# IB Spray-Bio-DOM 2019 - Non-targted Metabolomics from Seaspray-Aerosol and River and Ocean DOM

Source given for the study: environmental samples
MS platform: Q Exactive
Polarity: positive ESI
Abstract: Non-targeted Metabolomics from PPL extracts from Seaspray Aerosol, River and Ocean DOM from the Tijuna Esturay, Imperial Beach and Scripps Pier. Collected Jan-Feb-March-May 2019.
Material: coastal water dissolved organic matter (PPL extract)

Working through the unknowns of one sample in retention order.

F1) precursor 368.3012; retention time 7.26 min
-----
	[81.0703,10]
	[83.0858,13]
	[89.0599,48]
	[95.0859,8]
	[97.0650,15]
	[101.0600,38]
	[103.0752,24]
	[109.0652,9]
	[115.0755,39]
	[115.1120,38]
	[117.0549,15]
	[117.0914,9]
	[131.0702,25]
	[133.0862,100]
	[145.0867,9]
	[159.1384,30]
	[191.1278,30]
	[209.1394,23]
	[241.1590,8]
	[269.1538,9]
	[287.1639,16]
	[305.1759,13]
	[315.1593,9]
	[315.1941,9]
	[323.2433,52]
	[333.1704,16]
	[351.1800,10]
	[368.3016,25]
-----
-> Likely formula C18H38O6 ([M+NH4]+, ion C18H42NO6+). Class: Organooxygen compounds. Confidence 0.80.
Peaks: 81.0703 = C6H9+ | 83.0858 = C6H11+ | 89.0599 = C4H9O2+ | 95.0859 = C7H11+ | 97.0650 = C6H9O+ | 101.0600 = C5H9O2+ | 103.0752 = C5H11O2+ | 109.0652 = C7H9O+ | 115.0755 = C6H11O2+ | 115.1120 = C7H15O+ | 117.0549 = C5H9O3+ | 117.0914 = C6H13O2+ | 131.0702 = C6H11O3+ | 133.0862 = C6H13O3+ | 145.0867 = C7H13O3+ | 159.1384 = C9H19O2+ | 191.1278 = C9H19O4+ | 209.1394 = C9H21O5+ | 323.2433 = C16H35O6+ loss of C2H7N | 368.3016 = precursor

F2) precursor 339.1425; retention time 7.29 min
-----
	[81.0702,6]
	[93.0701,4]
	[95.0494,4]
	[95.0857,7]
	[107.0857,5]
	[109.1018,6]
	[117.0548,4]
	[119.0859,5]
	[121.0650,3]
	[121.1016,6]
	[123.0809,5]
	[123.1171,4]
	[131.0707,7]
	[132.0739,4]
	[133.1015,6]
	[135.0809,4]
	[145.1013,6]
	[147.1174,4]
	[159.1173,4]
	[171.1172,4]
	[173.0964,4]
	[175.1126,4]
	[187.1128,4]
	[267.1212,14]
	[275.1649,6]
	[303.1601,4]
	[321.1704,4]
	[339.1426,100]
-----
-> Ion formula probably C15H24NaO7+. This ion alone may not settle the call. Confidence 0.62.
Peaks: 81.0702 = C6H9+ | 93.0701 = C7H9+ | 95.0494 = C6H7O+ | 95.0857 = C7H11+ | 107.0857 = C8H11+ | 109.1018 = C8H13+ | 117.0548 = C5H9O3+ | 119.0859 = C9H11+ | 121.0650 = C8H9O+ | 121.1016 = C9H13+ | 123.0809 = C8H11O+ | 123.1171 = C9H15+ | 131.0707 = C6H11O3+ | 133.1015 = C10H13+ | 135.0809 = C9H11O+ | 145.1013 = C11H13+ | 147.1174 = C11H15+ | 159.1173 = C12H15+ | 171.1172 = C13H15+ | 173.0964 = C12H13O+ | 175.1126 = C12H15O+ | 187.1128 = C13H15O+ | 267.1212 = C12H20NaO5+ loss of C3H4O2 | 339.1426 = precursor

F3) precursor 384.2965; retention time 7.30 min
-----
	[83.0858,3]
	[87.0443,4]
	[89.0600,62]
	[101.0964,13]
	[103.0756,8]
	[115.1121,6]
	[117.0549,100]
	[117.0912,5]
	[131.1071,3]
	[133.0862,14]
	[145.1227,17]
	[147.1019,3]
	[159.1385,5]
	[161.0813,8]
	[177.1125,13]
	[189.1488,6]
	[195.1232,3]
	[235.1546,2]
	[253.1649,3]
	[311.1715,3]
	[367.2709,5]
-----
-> Likely formula C18H38O7 ([M+NH4]+, ion C18H42NO7+). Class: Organooxygen compounds. Confidence 0.86.
Possible structures for C18H38O7 [M+NH4]+ (probability): CCCCOCCOCCOCCOCCOCCOCCOCC, p=18% | not listed, p=82%
Peaks: 87.0443 = C4H7O2+ | 89.0600 = C4H9O2+ | 101.0964 = C6H13O+ | 103.0756 = C5H11O2+ | 115.1121 = C7H15O+ | 117.0549 = C5H9O3+ | 117.0912 = C6H13O2+ | 133.0862 = C6H13O3+ | 145.1227 = C8H17O2+ | 159.1385 = C9H19O2+ | 161.0813 = C7H13O4+ | 177.1125 = C8H17O4+ | 189.1488 = C10H21O3+

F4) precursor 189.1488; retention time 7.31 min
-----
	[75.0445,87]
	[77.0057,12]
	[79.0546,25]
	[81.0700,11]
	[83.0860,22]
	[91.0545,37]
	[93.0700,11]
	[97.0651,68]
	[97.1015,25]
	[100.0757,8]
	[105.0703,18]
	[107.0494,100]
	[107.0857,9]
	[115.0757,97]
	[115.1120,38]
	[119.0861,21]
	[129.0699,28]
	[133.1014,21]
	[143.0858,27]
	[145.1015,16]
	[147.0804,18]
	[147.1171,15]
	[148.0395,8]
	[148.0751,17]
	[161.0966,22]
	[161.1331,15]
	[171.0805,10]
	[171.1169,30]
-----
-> Likely formula C10H20O3 ([M+H]+, ion C10H21O3+). Confidence 0.78.
Peaks: 75.0445 = C3H7O2+ | 79.0546 = C6H7+ | 81.0700 = C6H9+ | 83.0860 = C6H11+ | 91.0545 = C7H7+ loss of C3H14O3 | 93.0700 = C7H9+ loss of C3H12O3 | 97.0651 = C6H9O+ loss of C4H12O2 | 97.1015 = C7H13+ loss of C3H8O3 | 105.0703 = C8H9+ loss of C2H12O3 | 107.0857 = C8H11+ loss of C2H10O3 | 115.0757 = C6H11O2+ loss of C4H10O | 115.1120 = C7H15O+ loss of C3H6O2 | 119.0861 = C9H11+ loss of CH10O3

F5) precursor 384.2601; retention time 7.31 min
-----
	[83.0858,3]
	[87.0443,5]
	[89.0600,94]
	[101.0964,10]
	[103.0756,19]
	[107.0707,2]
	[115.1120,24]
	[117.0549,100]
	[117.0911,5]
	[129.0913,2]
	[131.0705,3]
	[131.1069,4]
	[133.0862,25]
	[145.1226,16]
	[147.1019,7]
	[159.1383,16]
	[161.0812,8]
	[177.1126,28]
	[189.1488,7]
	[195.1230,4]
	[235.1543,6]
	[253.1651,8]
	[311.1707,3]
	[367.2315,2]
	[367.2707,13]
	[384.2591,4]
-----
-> [M+NH4]+ of C17H34O8, probably CCCCOCCOCCOCCOCCOCCOCC(=O)OC. Confidence 0.71.
Possible structures for C17H34O8 [M+NH4]+ (probability): CCCCOCCOCCOCCOCCOCCOCC(=O)OC, p=71% | not listed, p=29%
Peaks: 87.0443 = C4H7O2+ | 89.0600 = C4H9O2+ | 101.0964 = C6H13O+ | 103.0756 = C5H11O2+ | 115.1120 = C7H15O+ | 117.0549 = C5H9O3+ | 117.0911 = C6H13O2+ | 131.1069 = C7H15O2+ | 133.0862 = C6H13O3+ | 145.1226 = C8H17O2+ | 147.1019 = C7H15O3+ | 159.1383 = C9H19O2+ | 161.0812 = C7H13O4+ | 177.1126 = C8H17O4+ | 189.1488 = C10H21O3+ | 195.1230 = C8H19O5+ | 235.1543 = C11H23O5+ | 253.1651 = C11H25O6+ | 384.2591 = precursor

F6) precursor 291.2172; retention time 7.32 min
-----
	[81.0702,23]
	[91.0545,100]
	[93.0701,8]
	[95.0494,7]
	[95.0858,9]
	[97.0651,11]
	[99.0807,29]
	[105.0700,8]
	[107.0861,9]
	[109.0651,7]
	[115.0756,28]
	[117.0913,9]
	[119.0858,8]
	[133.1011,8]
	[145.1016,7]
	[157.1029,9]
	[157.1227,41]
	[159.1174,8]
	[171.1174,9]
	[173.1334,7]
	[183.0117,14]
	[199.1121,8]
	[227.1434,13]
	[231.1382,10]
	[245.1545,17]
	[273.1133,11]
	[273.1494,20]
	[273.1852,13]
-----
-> Ion formula probably C15H31O5+. Confidence 0.59.
Peaks: 81.0702 = C6H9+ | 91.0545 = C7H7+ | 93.0701 = C7H9+ | 95.0494 = C6H7O+ | 95.0858 = C7H11+ | 97.0651 = C6H9O+ | 99.0807 = C6H11O+ | 105.0700 = C8H9+ | 107.0861 = C8H11+ | 109.0651 = C7H9O+ | 115.0756 = C6H11O2+ | 117.0913 = C6H13O2+ | 119.0858 = C9H11+ | 133.1011 = C10H13+ | 145.1016 = C11H13+ | 157.1227 = C9H17O2+ | 159.1174 = C12H15+ | 173.1334 = C13H17+

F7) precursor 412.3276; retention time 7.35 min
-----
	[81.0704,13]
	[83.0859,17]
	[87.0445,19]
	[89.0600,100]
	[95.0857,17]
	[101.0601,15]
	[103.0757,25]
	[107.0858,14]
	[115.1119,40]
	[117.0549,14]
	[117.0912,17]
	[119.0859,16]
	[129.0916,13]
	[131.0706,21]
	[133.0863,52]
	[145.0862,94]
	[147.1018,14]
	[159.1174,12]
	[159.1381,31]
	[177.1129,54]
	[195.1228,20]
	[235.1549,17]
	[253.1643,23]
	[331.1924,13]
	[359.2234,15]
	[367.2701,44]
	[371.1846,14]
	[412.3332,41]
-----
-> Likely formula C20H42O7 ([M+NH4]+, ion C20H46NO7+). Confidence 0.89.
Peaks: 81.0704 = C6H9+ | 83.0859 = C6H11+ | 87.0445 = C4H7O2+ | 89.0600 = C4H9O2+ | 95.0857 = C7H11+ | 101.0601 = C5H9O2+ | 103.0757 = C5H11O2+ | 107.0858 = C8H11+ | 115.1119 = C7H15O+ | 117.0549 = C5H9O3+ | 117.0912 = C6H13O2+ | 119.0859 = C9H11+ | 129.0916 = C7H13O2+ | 131.0706 = C6H11O3+ | 133.0863 = C6H13O3+ | 145.0862 = C7H13O3+ | 147.1018 = C7H15O3+ | 159.1174 = C12H15+ | 159.1381 = C9H19O2+ | 177.1129 = C8H17O4+ | 195.1228 = C8H19O5+ | 253.1643 = C11H25O6+ | 367.2701 = C18H39O7+ loss of C2H7N

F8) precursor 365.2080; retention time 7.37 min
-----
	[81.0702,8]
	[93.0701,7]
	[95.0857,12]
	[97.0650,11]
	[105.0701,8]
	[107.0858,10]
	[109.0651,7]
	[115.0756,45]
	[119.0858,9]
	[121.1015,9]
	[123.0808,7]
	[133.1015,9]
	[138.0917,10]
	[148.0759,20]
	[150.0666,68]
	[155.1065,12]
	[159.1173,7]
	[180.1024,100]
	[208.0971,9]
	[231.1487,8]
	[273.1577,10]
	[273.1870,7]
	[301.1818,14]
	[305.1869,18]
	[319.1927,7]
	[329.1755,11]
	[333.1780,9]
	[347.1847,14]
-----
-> Likely formula C19H28N2O5 ([M+H]+, ion C19H29N2O5+). This scan alone may not settle the call. Confidence 0.80.
Peaks: 81.0702 = C6H9+ | 93.0701 = C7H9+ | 95.0857 = C7H11+ | 97.0650 = C6H9O+ | 105.0701 = C8H9+ | 107.0858 = C8H11+ | 109.0651 = C7H9O+ | 115.0756 = C6H11O2+ | 119.0858 = C9H11+ | 121.1015 = C9H13+ | 123.0808 = C8H11O+ | 133.1015 = C10H13+ | 138.0917 = C8H12NO+ | 148.0759 = C9H10NO+ | 155.1065 = C9H15O2+ | 159.1173 = C12H15+ | 180.1024 = C10H14NO2+ | 208.0971 = C11H14NO3+ | 231.1487 = C14H19N2O+ | 305.1869 = C17H25N2O3+ loss of C2H4O2

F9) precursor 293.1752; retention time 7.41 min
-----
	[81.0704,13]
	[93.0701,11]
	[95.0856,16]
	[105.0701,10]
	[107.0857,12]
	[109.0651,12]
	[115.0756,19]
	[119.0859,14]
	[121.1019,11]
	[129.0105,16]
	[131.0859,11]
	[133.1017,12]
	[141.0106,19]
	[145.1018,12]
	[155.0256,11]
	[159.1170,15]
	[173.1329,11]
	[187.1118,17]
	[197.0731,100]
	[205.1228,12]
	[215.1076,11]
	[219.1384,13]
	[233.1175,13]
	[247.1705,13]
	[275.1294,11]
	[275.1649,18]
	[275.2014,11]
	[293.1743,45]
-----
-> The ion is C17H25O4+. Confidence 1.00.
Peaks: 81.0704 = C6H9+ | 93.0701 = C7H9+ | 95.0856 = C7H11+ | 105.0701 = C8H9+ | 107.0857 = C8H11+ | 109.0651 = C7H9O+ | 115.0756 = C6H11O2+ | 119.0859 = C9H11+ | 121.1019 = C9H13+ | 131.0859 = C10H11+ | 133.1017 = C10H13+ | 145.1018 = C11H13+ | 159.1170 = C12H15+ | 173.1329 = C13H17+ | 187.1118 = C13H15O+ | 205.1228 = C13H17O2+ loss of C4H8O2 | 215.1076 = C14H15O2+ loss of C3H10O2 | 219.1384 = C14H19O2+ loss of C3H6O2 | 233.1175 = C14H17O3+ loss of C3H8O | 247.1705 = C16H23O2+ loss of CH2O2 | 275.1649 = C17H23O3+ loss of H2O | 293.1743 = precursor

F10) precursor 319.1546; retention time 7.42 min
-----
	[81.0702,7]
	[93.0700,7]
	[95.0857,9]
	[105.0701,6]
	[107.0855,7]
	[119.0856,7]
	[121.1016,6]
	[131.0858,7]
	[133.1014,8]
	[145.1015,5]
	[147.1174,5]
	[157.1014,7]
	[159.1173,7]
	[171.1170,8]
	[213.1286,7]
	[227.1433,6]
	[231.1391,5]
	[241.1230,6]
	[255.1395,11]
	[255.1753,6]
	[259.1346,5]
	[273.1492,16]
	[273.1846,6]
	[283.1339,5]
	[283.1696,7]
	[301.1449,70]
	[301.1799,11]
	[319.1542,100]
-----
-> Likely formula C18H22O5 ([M+H]+, ion C18H23O5+). Confidence 0.87.
Peaks: 81.0702 = C6H9+ | 93.0700 = C7H9+ | 95.0857 = C7H11+ | 105.0701 = C8H9+ | 107.0855 = C8H11+ | 119.0856 = C9H11+ | 121.1016 = C9H13+ | 131.0858 = C10H11+ | 133.1014 = C10H13+ | 145.1015 = C11H13+ | 147.1174 = C11H15+ | 157.1014 = C12H13+ | 159.1173 = C12H15+ | 171.1170 = C13H15+ | 213.1286 = C15H17O+ | 227.1433 = C16H19O+ loss of C2H4O4 | 231.1391 = C15H19O2+ loss of C3H4O3 | 241.1230 = C16H17O2+ loss of C2H6O3 | 273.1492 = C17H21O3+ loss of CH2O2 | 283.1339 = C18H19O3+ loss of 2 H2O | 301.1449 = C18H21O4+ loss of H2O | 319.1542 = precursor

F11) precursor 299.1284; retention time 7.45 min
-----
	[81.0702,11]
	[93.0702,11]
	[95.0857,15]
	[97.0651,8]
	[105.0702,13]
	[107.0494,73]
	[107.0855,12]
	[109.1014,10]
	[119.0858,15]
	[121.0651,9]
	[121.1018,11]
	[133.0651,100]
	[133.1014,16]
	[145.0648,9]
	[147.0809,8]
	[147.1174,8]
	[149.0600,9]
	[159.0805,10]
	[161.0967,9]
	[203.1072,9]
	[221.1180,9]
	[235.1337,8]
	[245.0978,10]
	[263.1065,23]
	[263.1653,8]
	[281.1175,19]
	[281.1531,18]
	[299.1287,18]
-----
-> [M+H]+ of C18H18O4, probably Enterolactone, O=C1OCC(Cc2cccc(O)c2)C1Cc1cccc(O)c1. Confidence 0.77.
Possible structures for C18H18O4 [M+H]+ (probability): Enterolactone, O=C1OCC(Cc2cccc(O)c2)C1Cc1cccc(O)c1, p=77% | 4,5-bis[(3-hydroxyphenyl)methyl]oxolan-3-one, O=C1COC(Cc2cccc(O)c2)C1Cc1cccc(O)c1, p=8% | not listed, p=15%
Peaks: 81.0702 = C6H9+ | 93.0702 = C7H9+ | 95.0857 = C7H11+ | 97.0651 = C6H9O+ | 105.0702 = C8H9+ | 107.0494 = C7H7O+ | 107.0855 = C8H11+ | 109.1014 = C8H13+ | 119.0858 = C9H11+ | 121.0651 = C8H9O+ | 121.1018 = C9H13+ | 133.0651 = C9H9O+ | 133.1014 = C10H13+ | 145.0648 = C10H9O+ | 147.0809 = C10H11O+ | 147.1174 = C11H15+ | 149.0600 = C9H9O2+ | 159.0805 = C11H11O+ | 161.0967 = C11H13O+ | 203.1072 = C13H15O2+ loss of C5H4O2 | 263.1065 = C18H15O2+ loss of 2 H2O | 281.1175 = C18H17O3+ loss of H2O | 299.1287 = precursor

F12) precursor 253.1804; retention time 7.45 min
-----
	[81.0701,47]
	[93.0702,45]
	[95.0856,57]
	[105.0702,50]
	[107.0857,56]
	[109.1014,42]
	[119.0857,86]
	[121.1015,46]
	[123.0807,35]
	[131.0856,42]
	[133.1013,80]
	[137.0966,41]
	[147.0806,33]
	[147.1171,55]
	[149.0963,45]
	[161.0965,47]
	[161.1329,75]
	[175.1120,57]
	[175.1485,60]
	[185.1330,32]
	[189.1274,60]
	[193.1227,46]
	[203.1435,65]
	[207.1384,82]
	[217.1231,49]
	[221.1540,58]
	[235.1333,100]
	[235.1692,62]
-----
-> Likely formula C15H24O3 ([M+H]+, ion C15H25O3+). Confidence 0.84.
Peaks: 81.0701 = C6H9+ | 93.0702 = C7H9+ | 95.0856 = C7H11+ | 105.0702 = C8H9+ | 107.0857 = C8H11+ | 109.1014 = C8H13+ | 119.0857 = C9H11+ | 121.1015 = C9H13+ | 123.0807 = C8H11O+ | 131.0856 = C10H11+ | 133.1013 = C10H13+ | 137.0966 = C9H13O+ | 147.1171 = C11H15+ | 149.0963 = C10H13O+ | 161.1329 = C12H17+ loss of C3H8O3 | 175.1120 = C12H15O+ loss of C3H10O2 | 175.1485 = C13H19+ loss of C2H6O3 | 185.1330 = C14H17+ loss of CH8O3 | 189.1274 = C13H17O+ loss of C2H8O2 | 193.1227 = C12H17O2+ loss of C3H8O | 203.1435 = C14H19O+ loss of CH6O2 | 207.1384 = C13H19O2+ loss of C2H6O | 221.1540 = C14H21O2+ loss of CH4O | 235.1692 = C15H23O2+ loss of H2O

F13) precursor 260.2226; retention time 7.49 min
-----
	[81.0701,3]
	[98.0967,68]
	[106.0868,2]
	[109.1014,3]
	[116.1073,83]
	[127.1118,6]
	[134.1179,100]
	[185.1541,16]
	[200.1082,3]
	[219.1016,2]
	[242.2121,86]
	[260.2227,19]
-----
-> Tentatively N,N-bis(2-hydroxypropyl)octanamide, CCCCCCCC(=O)N(CC(C)O)CC(C)O (C14H29NO3, [M+H]+). Class: Fatty Acyls. Confidence 0.65.
Possible structures for C14H29NO3 [M+H]+ (probability): N,N-bis(2-hydroxypropyl)octanamide, CCCCCCCC(=O)N(CC(C)O)CC(C)O, p=65% | not listed, p=35%
Peaks: 98.0967 = C6H12N+ | 116.1073 = C6H14NO+ | 127.1118 = C8H15O+ | 134.1179 = C6H16NO2+ | 185.1541 = C11H21O2+ loss of C3H9NO | 242.2121 = C14H28NO2+ loss of H2O | 260.2227 = precursor

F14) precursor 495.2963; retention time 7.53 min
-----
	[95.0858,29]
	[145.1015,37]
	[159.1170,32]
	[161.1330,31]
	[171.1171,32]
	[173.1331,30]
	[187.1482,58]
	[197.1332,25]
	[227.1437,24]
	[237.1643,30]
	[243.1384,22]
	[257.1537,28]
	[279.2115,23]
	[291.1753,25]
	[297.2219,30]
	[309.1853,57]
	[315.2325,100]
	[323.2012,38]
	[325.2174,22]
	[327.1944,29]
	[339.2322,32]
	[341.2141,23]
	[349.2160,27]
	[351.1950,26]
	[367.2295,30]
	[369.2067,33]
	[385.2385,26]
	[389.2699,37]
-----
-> Ion formula probably C27H43O8+. This ion alone may not settle the call. Confidence 0.85.
Peaks: 95.0858 = C7H11+ | 145.1015 = C11H13+ | 159.1170 = C12H15+ | 161.1330 = C12H17+ | 171.1171 = C13H15+ | 173.1331 = C13H17+ | 187.1482 = C14H19+ | 197.1332 = C15H17+ | 227.1437 = C16H19O+ | 237.1643 = C18H21+ | 243.1384 = C16H19O2+ | 257.1537 = C17H21O2+ | 297.2219 = C21H29O+ | 315.2325 = C21H31O2+ | 349.2160 = C24H29O2+ | 385.2385 = C24H33O4+ | 389.2699 = C24H37O4+

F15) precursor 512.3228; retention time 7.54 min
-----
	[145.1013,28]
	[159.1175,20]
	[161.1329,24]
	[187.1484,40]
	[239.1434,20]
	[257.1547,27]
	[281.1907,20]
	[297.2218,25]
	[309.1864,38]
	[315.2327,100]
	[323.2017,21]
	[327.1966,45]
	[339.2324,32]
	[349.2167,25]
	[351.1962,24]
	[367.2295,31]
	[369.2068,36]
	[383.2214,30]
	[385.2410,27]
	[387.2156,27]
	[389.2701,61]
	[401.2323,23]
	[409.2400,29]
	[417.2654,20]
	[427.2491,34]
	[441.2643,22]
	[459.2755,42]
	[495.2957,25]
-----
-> Likely formula C27H42O8 ([M+NH4]+, ion C27H46NO8+). Confidence 0.86.
Peaks: 145.1013 = C11H13+ | 159.1175 = C12H15+ | 161.1329 = C12H17+ | 187.1484 = C14H19+ | 239.1434 = C17H19O+ | 257.1547 = C17H21O2+ | 281.1907 = C20H25O+ | 315.2327 = C21H31O2+ | 349.2167 = C24H29O2+ | 383.2214 = C24H31O4+ | 389.2701 = C24H37O4+ | 401.2323 = C24H33O5+ | 417.2654 = C25H37O5+ loss of C2H9NO3 | 427.2491 = C26H35O5+ loss of CH11NO3 | 441.2643 = C27H37O5+ loss of H9NO3 | 459.2755 = C27H39O6+ loss of 2 H2O + NH3 | 495.2957 = C27H43O8+ loss of NH3
